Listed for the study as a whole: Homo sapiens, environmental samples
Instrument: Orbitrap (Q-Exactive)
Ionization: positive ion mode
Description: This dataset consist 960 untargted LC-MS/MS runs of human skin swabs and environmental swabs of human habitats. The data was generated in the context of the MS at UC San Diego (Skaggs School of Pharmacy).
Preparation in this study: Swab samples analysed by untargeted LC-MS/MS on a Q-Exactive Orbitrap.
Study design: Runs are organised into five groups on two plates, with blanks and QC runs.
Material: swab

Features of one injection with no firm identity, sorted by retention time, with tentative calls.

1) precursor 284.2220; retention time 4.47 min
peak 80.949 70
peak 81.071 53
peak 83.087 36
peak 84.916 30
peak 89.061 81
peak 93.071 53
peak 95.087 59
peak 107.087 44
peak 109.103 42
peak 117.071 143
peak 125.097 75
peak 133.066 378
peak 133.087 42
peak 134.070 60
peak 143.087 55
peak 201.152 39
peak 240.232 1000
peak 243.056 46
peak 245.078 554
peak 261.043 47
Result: Ion formula probably C16H30NO3+. This ion alone may not settle the call.

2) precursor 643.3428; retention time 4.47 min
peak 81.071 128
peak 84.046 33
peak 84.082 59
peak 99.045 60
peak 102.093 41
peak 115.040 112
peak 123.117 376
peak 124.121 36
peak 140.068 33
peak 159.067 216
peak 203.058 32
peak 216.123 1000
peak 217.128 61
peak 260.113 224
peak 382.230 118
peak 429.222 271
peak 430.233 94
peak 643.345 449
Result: By mass alone: 159.067 C8H7N4+, 123.117 C9H15+.

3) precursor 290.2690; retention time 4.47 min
peak 81.071 11
peak 86.061 11
peak 88.077 61
peak 107.087 18 (C8H11+)
peak 118.088 25
peak 122.083 47
peak 133.066 20
peak 133.971 15
peak 163.116 13
peak 235.081 13
peak 242.248 272 (C15H32NO+ (loss of CH4O2))
peak 243.256 49
peak 245.193 12
peak 273.187 21
peak 273.265 14
peak 290.269 1000 (C16H36NO3+ precursor)
Result: Ion formula probably C16H36NO3+. A better scan would help confirm this.

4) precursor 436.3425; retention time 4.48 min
peak 88.111 42
peak 107.087 48
peak 123.118 211
peak 140.070 48
peak 149.023 1000 (C8H5O3+)
peak 150.028 102
peak 154.171 53
peak 167.036 208
peak 170.119 52 (C9H16NO2+)
peak 308.975 50
peak 380.735 52
Result: Composition C26H46NO4+; not identified further. Class: Benzene and substituted derivatives. A better scan would help confirm this.
Chance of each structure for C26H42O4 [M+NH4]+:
- 10% Dinonyl phthalate, CCCCCCCCCOC(=O)c1ccccc1C(=O)OCCCCCCCCC
- 6% 2-octadecoxycarbonylbenzoic acid, CCCCCCCCCCCCCCCCCCOC(=O)c1ccccc1C(=O)O
- 5% bis(2-ethylheptyl) benzene-1,2-dicarboxylate, CCCCCC(CC)COC(=O)c1ccccc1C(=O)OCC(CC)CCCCC
- 4% Octyl decyl phthalate, CCCCCCCCCCOC(=O)c1ccccc1C(=O)OCCCCCCCC
- 4% 2-(16-methylheptadecan-7-yloxycarbonyl)benzoic acid, CCCCCCC(CCCCCCCCC(C)C)OC(=O)c1ccccc1C(=O)O
- 71% none of these

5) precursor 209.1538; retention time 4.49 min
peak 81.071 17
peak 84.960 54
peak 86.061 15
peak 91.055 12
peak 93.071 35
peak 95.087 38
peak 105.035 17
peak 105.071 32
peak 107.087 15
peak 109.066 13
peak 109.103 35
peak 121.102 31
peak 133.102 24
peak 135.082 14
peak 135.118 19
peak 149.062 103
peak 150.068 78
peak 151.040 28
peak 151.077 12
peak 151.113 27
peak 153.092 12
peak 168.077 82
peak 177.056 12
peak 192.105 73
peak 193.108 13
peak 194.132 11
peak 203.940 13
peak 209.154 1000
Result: Composition C13H21O2+; not identified further. A better scan would help confirm this.

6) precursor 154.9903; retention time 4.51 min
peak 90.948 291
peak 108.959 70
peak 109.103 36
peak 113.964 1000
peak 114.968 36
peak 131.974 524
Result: Likely inorganic or metal-containing ion.

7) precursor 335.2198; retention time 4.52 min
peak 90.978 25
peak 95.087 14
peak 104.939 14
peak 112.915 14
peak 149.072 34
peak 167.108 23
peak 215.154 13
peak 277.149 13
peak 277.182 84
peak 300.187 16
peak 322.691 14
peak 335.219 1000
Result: Ion formula probably C18H32NaO4+. A better scan would help confirm this.

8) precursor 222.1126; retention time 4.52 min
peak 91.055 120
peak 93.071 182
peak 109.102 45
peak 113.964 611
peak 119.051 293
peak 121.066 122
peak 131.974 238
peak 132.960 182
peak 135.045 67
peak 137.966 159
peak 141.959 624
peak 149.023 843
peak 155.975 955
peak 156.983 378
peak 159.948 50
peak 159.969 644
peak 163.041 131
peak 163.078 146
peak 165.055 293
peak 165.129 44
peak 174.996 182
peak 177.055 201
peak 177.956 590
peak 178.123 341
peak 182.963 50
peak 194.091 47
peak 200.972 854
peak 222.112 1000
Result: Composition C12H16NO3+; not identified further. A better scan would help confirm this. Some main peaks are unassigned, so the spectrum may be mixed.

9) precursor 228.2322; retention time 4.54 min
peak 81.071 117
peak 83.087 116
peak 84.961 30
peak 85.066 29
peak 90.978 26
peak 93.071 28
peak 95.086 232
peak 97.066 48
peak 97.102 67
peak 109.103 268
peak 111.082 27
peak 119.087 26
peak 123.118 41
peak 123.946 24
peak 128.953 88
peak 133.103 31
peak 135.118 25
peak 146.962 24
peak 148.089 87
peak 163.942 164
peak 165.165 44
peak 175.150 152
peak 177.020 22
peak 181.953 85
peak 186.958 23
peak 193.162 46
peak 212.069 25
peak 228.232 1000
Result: Ion formula probably C14H30NO+.

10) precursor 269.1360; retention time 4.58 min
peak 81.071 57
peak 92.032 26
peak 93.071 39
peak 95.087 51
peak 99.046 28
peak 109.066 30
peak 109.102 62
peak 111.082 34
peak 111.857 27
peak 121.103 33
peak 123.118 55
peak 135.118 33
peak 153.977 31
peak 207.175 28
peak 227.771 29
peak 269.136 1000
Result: Composition C12H22NaO5+; not identified further. This ion alone may not settle the call.

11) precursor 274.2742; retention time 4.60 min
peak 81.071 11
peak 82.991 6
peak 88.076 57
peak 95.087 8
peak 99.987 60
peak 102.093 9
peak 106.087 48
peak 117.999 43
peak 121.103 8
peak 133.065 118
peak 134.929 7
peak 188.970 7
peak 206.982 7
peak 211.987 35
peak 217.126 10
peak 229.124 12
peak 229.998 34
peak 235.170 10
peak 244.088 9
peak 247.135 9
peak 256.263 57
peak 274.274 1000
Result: Composition C16H36NO2+; not identified further.

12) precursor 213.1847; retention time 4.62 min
peak 81.070 619 (C6H9+)
peak 83.087 269
peak 84.961 72
peak 85.066 168
peak 88.076 332
peak 93.071 198
peak 95.086 1000 (C7H11+)
peak 96.090 94
peak 97.102 376 (C7H13+)
peak 99.082 74 (C6H11O+)
peak 100.113 179
peak 107.086 505 (C8H11+)
peak 109.102 506 (C8H13+)
peak 111.082 59 (C7H11O+)
peak 111.118 96
peak 121.101 809
peak 125.098 101
peak 131.931 60
peak 135.117 601 (C10H15+ (loss of C3H10O2))
peak 137.133 763 (C10H17+ (loss of C3H8O2))
peak 149.134 81
peak 149.942 165
peak 151.150 82
peak 153.092 68
peak 155.145 65
peak 177.164 771 (C13H21+ (loss of 2 H2O))
peak 178.170 78
peak 213.188 475
Result: Likely formula C13H24O2 ([M+H]+, ion C13H25O2+).

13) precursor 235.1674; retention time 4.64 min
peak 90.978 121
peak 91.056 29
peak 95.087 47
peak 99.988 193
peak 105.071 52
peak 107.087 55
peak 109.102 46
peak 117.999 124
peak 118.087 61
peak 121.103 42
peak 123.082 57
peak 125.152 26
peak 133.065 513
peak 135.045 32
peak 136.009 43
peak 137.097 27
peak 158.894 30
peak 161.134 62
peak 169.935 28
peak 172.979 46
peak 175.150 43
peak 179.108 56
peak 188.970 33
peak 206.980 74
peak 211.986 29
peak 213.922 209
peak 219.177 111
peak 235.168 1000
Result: Composition C13H24NaO2+; not identified further. This ion alone may not settle the call.

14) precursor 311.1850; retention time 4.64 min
peak 81.071 102 (C6H9+)
peak 91.055 93 (C7H7+)
peak 95.087 73 (C7H11+)
peak 105.071 74 (C8H9+)
peak 107.062 122
peak 109.103 251
peak 111.045 69
peak 119.086 84 (C9H11+)
peak 121.102 65 (C9H13+)
peak 123.042 69
peak 123.082 75 (C8H11O+)
peak 124.088 79
peak 148.089 217 (C10H12O+•)
peak 163.113 71 (C11H15O+)
peak 189.115 78
peak 192.912 77
peak 209.117 1000 (C12H17O3+)
peak 210.122 85
peak 230.144 91
peak 237.112 887 (C13H17O4+ (loss of C4H10O))
peak 238.117 93
peak 248.903 120
peak 249.188 72
peak 255.126 272
peak 266.914 94
peak 293.180 86
peak 293.214 82
peak 311.189 239 (C17H27O5+ precursor)
Result: Ion formula probably C17H27O5+.

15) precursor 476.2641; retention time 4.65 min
peak 81.034 38
peak 129.055 41 (C6H9O3+)
peak 133.065 1000 (C9H9O+)
peak 134.068 119
peak 151.075 42 (C9H11O2+)
peak 279.123 80 (C15H19O5+)
peak 297.133 409 (C15H21O6+)
peak 298.136 75
Result: Ion formula probably C26H38NO7+.

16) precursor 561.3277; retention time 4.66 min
peak 83.087 507
peak 97.103 553
peak 107.087 260
peak 111.082 258
peak 125.096 1000 (C8H13O+)
peak 129.092 92 (C7H13O2+)
peak 139.077 91 (C8H11O2+)
peak 153.092 77 (C9H13O2+)
peak 157.088 209
peak 171.104 202
peak 175.097 795 (C8H15O4+)
peak 189.112 947 (C9H17O4+)
peak 213.113 375 (C11H17O4+)
peak 227.127 872 (C12H19O4+)
peak 228.133 84
peak 231.126 83
peak 245.142 273
peak 355.211 373
peak 369.226 347
peak 373.222 422 (C19H33O7+)
peak 383.210 72
peak 387.244 292
peak 401.222 196
peak 415.238 95
peak 525.306 374 (C28H45O9+ (loss of 2 H2O))
peak 526.316 194 (C28H46O9+•)
peak 543.325 307
peak 544.328 77
Result: Ion formula probably C28H49O11+.

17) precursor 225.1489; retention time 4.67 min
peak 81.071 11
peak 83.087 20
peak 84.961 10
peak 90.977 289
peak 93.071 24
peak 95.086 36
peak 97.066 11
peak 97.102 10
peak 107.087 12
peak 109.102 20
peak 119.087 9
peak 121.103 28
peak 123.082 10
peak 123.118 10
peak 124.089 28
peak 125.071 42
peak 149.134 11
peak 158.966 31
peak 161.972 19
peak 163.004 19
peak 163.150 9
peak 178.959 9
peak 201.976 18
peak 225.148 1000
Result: Ion formula probably C13H21O3+. A better scan would help confirm this.

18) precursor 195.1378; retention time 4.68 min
peak 81.071 62
peak 83.086 82 (C6H11+)
peak 89.060 112
peak 93.070 163 (C7H9+)
peak 95.086 429 (C7H11+)
peak 107.051 51
peak 107.086 162 (C8H11+ (loss of C4H8O2))
peak 109.101 1000 (C8H13+ (loss of C4H6O2))
peak 110.105 98
peak 111.081 406 (C7H11O+ (loss of C5H8O))
peak 113.964 414
peak 121.102 84 (C9H13+ (loss of C3H6O2))
peak 123.117 123 (C9H15+ (loss of C3H4O2))
peak 125.096 274 (C8H13O+ (loss of C4H6O))
peak 131.974 289
peak 133.103 53
peak 135.044 417
peak 135.117 69 (C10H15+ (loss of C2H4O2))
peak 136.047 87
peak 139.075 354 (C8H11O2+ (loss of C4H8))
peak 149.132 568 (C11H17+ (loss of CH2O2))
peak 149.963 63
peak 150.136 94
peak 151.148 237 (C11H19+ (loss of CO2))
peak 153.091 77 (C9H13O2+ (loss of C3H6))
peak 167.143 472 (C11H19O+ (loss of CO))
peak 168.149 71
peak 195.141 295 (C12H19O2+ precursor)
Result: Likely formula C12H18O2 ([M+H]+, ion C12H19O2+).

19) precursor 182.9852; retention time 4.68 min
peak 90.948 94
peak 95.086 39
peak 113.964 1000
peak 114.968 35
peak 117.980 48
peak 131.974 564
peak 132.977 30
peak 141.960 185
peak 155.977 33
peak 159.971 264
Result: Likely inorganic or metal-containing ion.
